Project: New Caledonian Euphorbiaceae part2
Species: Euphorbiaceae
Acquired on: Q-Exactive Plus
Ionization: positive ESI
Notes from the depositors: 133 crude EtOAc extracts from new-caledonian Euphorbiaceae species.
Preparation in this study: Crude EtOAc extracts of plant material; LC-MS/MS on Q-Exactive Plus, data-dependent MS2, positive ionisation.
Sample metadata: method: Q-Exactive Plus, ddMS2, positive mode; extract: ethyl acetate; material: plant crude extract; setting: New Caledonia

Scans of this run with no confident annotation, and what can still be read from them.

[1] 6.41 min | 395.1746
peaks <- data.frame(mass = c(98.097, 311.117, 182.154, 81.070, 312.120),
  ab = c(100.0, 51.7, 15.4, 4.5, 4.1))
Fragments with one fitting formula: 98.097 C6H12N+.

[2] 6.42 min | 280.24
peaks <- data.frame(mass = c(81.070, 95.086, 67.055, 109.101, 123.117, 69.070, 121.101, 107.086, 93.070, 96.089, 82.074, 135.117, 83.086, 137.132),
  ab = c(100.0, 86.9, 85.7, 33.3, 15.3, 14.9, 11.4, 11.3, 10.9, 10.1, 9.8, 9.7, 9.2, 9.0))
Fragments with one fitting formula: 137.132 C10H17+, 135.117 C10H15+, 123.117 C9H15+, 109.101 C8H13+, 107.086 C8H11+, 95.086 C7H11+, 93.070 C7H9+, 83.086 C6H11+, 81.070 C6H9+, 69.070 C5H9+, 67.055 C5H7+.

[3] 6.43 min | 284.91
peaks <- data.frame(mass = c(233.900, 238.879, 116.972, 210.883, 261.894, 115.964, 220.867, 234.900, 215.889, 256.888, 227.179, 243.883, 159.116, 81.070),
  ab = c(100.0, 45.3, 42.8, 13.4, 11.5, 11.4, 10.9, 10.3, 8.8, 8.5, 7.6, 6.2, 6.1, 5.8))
Likely inorganic or metal-containing ion.

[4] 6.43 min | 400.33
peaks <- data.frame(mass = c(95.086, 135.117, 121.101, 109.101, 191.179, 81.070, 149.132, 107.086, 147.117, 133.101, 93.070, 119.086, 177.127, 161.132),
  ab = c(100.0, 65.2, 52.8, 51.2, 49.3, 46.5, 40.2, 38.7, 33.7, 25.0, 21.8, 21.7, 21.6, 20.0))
Ion formula probably C27H43O2+. The selected precursor is its M+1 isotope peak.

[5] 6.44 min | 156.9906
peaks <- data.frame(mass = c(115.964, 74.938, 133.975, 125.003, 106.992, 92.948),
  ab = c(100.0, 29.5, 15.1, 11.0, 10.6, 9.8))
Likely inorganic or metal-containing ion. A better scan would help confirm this.

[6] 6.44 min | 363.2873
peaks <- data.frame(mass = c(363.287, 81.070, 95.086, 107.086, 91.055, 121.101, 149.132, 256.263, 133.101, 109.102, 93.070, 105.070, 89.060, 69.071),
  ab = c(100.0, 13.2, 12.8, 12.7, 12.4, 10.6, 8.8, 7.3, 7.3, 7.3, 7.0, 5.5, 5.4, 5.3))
Fragments with one fitting formula: 109.102 C8H13+, 107.086 C8H11+, 105.070 C8H9+, 95.086 C7H11+, 93.070 C7H9+, 91.055 C7H7+, 89.060 C4H9O2+, 81.070 C6H9+, 69.071 C5H9+. Commonly read as 91.055 (benzyl or tropylium), 89.060 (polyethylene glycol unit), though other structures fit.

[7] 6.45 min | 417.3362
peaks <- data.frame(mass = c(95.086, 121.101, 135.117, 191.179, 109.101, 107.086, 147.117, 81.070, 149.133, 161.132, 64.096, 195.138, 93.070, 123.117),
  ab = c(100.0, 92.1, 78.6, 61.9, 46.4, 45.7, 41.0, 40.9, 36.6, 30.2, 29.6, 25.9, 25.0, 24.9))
Fragments with one fitting formula: 161.132 C12H17+, 149.133 C11H17+, 147.117 C11H15+, 135.117 C10H15+, 123.117 C9H15+, 109.101 C8H13+, 107.086 C8H11+, 95.086 C7H11+, 93.070 C7H9+, 81.070 C6H9+.

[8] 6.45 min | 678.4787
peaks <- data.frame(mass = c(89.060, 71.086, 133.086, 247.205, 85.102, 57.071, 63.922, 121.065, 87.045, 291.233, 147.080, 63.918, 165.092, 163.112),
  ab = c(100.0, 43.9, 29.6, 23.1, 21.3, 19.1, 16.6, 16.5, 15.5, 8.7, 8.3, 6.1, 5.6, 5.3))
Fragments with one fitting formula: 165.092 C10H13O2+, 163.112 C11H15O+, 121.065 C8H9O+, 89.060 C4H9O2+, 87.045 C4H7O2+, 85.102 C6H13+, 71.086 C5H11+, 57.071 C4H9+. Commonly read as 89.060 (polyethylene glycol unit), though other structures fit.

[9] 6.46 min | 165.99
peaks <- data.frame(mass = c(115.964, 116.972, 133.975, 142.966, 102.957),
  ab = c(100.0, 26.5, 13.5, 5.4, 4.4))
Likely inorganic or metal-containing ion.

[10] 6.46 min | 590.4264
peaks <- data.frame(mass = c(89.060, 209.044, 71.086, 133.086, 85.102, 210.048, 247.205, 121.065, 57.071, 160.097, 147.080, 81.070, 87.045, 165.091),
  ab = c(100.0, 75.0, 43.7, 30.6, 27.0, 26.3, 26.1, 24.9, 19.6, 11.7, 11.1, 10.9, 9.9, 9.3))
Fragments with one fitting formula: 160.097 C7H14NO3+, 121.065 C8H9O+, 89.060 C4H9O2+, 87.045 C4H7O2+, 85.102 C6H13+, 81.070 C6H9+, 71.086 C5H11+, 57.071 C4H9+. Commonly read as 89.060 (polyethylene glycol unit), though other structures fit.

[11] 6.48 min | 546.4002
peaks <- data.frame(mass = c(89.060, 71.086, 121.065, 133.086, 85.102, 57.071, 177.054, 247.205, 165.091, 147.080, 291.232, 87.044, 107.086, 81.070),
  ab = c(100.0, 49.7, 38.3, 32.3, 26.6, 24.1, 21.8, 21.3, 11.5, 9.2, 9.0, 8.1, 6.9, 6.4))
Fragments with one fitting formula: 121.065 C8H9O+, 107.086 C8H11+, 89.060 C4H9O2+, 87.044 C4H7O2+, 85.102 C6H13+, 81.070 C6H9+, 71.086 C5H11+, 57.071 C4H9+. Commonly read as 89.060 (polyethylene glycol unit), though other structures fit.

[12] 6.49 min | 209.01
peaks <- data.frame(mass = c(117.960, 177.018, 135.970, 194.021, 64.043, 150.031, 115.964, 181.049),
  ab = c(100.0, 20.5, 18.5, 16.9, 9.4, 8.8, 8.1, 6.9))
Likely inorganic or metal-containing ion.

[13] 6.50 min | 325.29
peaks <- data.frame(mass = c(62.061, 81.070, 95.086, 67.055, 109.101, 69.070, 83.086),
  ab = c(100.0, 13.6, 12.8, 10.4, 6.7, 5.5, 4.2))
Fragments with one fitting formula: 109.101 C8H13+, 95.086 C7H11+, 81.070 C6H9+, 69.070 C5H9+, 67.055 C5H7+, 62.061 C2H8NO+.

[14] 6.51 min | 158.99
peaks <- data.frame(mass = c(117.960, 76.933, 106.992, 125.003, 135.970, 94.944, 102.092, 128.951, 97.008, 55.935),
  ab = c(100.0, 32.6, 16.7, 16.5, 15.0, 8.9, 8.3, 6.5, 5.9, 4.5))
Likely inorganic or metal-containing ion.

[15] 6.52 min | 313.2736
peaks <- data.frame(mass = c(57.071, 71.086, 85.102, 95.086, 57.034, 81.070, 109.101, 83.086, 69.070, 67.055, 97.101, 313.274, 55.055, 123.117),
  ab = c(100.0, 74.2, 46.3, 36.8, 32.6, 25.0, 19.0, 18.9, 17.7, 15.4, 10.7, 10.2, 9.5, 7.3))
Fragments with one fitting formula: 123.117 C9H15+, 109.101 C8H13+, 97.101 C7H13+, 95.086 C7H11+, 85.102 C6H13+, 83.086 C6H11+, 81.070 C6H9+, 71.086 C5H11+, 69.070 C5H9+, 67.055 C5H7+.

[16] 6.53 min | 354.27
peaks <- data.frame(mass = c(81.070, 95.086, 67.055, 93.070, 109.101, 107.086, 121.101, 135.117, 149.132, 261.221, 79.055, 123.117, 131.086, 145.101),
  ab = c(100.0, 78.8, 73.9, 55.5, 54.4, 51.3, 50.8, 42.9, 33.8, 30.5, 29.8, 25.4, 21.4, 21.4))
Fragments with one fitting formula: 149.132 C11H17+, 145.101 C11H13+, 135.117 C10H15+, 131.086 C10H11+, 123.117 C9H15+, 109.101 C8H13+, 107.086 C8H11+, 95.086 C7H11+, 93.070 C7H9+, 81.070 C6H9+, 79.055 C6H7+, 67.055 C5H7+.

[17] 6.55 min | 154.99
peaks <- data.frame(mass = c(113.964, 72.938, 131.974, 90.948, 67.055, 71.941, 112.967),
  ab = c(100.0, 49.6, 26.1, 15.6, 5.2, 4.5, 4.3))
Likely inorganic or metal-containing ion.

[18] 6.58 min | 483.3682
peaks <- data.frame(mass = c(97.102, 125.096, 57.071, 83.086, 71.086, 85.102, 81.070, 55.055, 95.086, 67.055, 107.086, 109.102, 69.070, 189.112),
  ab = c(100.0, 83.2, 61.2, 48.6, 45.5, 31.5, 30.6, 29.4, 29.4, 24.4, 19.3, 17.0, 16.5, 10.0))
Fragments with one fitting formula: 125.096 C8H13O+, 109.102 C8H13+, 107.086 C8H11+, 97.102 C7H13+, 95.086 C7H11+, 85.102 C6H13+, 83.086 C6H11+, 81.070 C6H9+, 71.086 C5H11+, 69.070 C5H9+, 67.055 C5H7+.

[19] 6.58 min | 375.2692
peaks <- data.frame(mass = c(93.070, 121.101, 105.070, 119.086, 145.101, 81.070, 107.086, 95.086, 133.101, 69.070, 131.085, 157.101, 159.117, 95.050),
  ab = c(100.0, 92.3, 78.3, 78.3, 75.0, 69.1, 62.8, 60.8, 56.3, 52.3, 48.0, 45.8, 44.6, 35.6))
Fragments with one fitting formula: 159.117 C12H15+, 157.101 C12H13+, 145.101 C11H13+, 131.085 C10H11+, 119.086 C9H11+, 107.086 C8H11+, 105.070 C8H9+, 95.086 C7H11+, 95.050 C6H7O+, 93.070 C7H9+, 81.070 C6H9+, 69.070 C5H9+.

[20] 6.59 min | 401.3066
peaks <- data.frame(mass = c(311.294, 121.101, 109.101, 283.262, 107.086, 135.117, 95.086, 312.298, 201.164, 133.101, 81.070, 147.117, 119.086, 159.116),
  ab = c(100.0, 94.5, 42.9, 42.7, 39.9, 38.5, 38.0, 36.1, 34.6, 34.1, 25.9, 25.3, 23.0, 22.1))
Fragments with one fitting formula: 147.117 C11H15+, 135.117 C10H15+, 119.086 C9H11+, 109.101 C8H13+, 107.086 C8H11+, 95.086 C7H11+, 81.070 C6H9+.

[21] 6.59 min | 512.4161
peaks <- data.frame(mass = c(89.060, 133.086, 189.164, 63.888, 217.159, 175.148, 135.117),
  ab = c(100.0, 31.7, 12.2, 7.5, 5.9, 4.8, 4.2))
Fragments with one fitting formula: 89.060 C4H9O2+. Commonly read as 89.060 (polyethylene glycol unit), though other structures fit.

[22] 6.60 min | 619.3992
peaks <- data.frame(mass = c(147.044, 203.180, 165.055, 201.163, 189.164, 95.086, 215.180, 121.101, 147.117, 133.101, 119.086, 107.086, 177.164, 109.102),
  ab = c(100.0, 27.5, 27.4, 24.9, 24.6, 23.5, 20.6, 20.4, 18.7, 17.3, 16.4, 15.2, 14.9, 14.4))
Fragments with one fitting formula: 147.117 C11H15+, 119.086 C9H11+, 109.102 C8H13+, 107.086 C8H11+, 95.086 C7H11+.

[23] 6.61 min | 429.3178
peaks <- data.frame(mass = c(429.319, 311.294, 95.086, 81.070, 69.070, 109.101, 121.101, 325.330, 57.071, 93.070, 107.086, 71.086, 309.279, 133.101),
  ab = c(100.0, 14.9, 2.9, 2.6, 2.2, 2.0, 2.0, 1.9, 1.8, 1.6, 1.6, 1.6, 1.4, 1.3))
Fragments with one fitting formula: 109.101 C8H13+, 107.086 C8H11+, 95.086 C7H11+, 93.070 C7H9+, 81.070 C6H9+, 71.086 C5H11+, 69.070 C5H9+.

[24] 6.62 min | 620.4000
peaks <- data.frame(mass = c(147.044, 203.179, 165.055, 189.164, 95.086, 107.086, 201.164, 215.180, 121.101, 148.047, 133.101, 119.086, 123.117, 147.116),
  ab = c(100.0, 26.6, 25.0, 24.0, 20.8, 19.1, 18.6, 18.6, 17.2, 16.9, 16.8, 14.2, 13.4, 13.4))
Fragments with one fitting formula: 123.117 C9H15+, 119.086 C9H11+, 107.086 C8H11+, 95.086 C7H11+.

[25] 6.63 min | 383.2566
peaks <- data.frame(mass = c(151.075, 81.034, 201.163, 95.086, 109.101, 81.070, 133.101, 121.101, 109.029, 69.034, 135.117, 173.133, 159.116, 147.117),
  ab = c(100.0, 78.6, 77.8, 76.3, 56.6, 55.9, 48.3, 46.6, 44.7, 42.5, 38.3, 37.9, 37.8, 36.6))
Fragments with one fitting formula: 173.133 C13H17+, 147.117 C11H15+, 135.117 C10H15+, 109.101 C8H13+, 109.029 C6H5O2+, 95.086 C7H11+, 81.070 C6H9+, 81.034 C5H5O+.

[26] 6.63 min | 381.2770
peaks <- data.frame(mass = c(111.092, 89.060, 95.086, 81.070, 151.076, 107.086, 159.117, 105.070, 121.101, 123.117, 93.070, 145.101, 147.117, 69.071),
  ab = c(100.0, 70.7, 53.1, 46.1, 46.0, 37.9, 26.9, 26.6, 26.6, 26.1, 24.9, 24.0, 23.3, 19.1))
Fragments with one fitting formula: 159.117 C12H15+, 147.117 C11H15+, 145.101 C11H13+, 123.117 C9H15+, 111.092 C6H11N2+, 107.086 C8H11+, 105.070 C8H9+, 95.086 C7H11+, 93.070 C7H9+, 89.060 C4H9O2+, 81.070 C6H9+. Commonly read as 89.060 (polyethylene glycol unit), though other structures fit.

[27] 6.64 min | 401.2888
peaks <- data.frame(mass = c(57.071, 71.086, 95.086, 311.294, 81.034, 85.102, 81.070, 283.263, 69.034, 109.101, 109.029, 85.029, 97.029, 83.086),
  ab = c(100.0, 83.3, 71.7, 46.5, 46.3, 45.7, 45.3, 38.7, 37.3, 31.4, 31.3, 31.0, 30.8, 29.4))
Fragments with one fitting formula: 109.101 C8H13+, 109.029 C6H5O2+, 97.029 C5H5O2+, 95.086 C7H11+, 85.102 C6H13+, 85.029 C4H5O2+, 83.086 C6H11+, 81.070 C6H9+, 81.034 C5H5O+, 71.086 C5H11+, 69.034 C4H5O+.

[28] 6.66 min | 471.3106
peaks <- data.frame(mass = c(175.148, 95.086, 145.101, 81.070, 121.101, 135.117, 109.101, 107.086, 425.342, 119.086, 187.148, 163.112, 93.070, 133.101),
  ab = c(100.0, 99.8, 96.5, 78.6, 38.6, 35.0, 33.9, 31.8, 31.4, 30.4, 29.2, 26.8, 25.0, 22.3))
Fragments with one fitting formula: 163.112 C11H15O+, 145.101 C11H13+, 135.117 C10H15+, 119.086 C9H11+, 109.101 C8H13+, 107.086 C8H11+, 95.086 C7H11+, 93.070 C7H9+, 81.070 C6H9+.

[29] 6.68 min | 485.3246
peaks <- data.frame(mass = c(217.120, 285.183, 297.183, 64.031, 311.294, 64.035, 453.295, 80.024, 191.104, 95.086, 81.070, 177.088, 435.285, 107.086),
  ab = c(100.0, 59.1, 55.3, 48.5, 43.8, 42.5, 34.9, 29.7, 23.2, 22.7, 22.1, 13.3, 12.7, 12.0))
Fragments with one fitting formula: 107.086 C8H11+, 95.086 C7H11+, 81.070 C6H9+.
